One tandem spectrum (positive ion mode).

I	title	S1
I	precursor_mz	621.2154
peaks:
109.029(26) <C6H5O2+>
119.086(32) <C9H11+>
120.089(11)
121.028(12)
127.039(43) <C6H7O3+>
133.101(28) <C10H13+>
134.105(14)
145.049(11)
147.029(12)
175.148(357) <C13H19+>
176.151(239)
177.054(21) <C10H9O3+>
193.159(14) <C13H21O+>
201.037(33) <C6H10NaO6+>
203.053(47) <C6H12NaO6+>
207.065(18) <C11H11O4+>
232.071(85) <C11H13NaO4+•>
233.079(48) <C11H14NaO4+>
335.111(12)
335.145(11)
340.078(9)
357.081(15)
375.091(13)
376.095(15)
411.141(136) <C21H24NaO7+>
441.152(17) <C22H26NaO8+ (loss of C6H12O6)>
575.236(74)
621.215(999) <C28H38NaO14+ (precursor)>
Result: C28H38NaO14+; most likely C28H38O14 as [M+Na]+. No structure assigned. (p = 0.95). RT 269 s.
Structure candidates for C28H38O14 [M+Na]+, most likely first: COc1cc(C(OC2OC(CO)C(O)C(O)C2O)C(CO)Oc2c(OC)cc(C=CCO)cc2OC)cc(OC)c1O: 0.19; COc1cc(C(O)C(COC2OC(CO)C(O)C(O)C2O)Oc2c(OC)cc(CC=CO)cc2OC)cc(OC)c1O: 0.15; COc1cc(C(O)C(COC2C(O)OC(CO)C(O)C2O)Oc2c(OC)cc(C=CCO)cc2OC)cc(OC)c1O: 0.04; something else: 0.62

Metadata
Species: Schoenoplectus pungens
Acquired on: Orbitrap Fusion
Setting: botanical garden, adult live plants
Material: leaf
Dataset: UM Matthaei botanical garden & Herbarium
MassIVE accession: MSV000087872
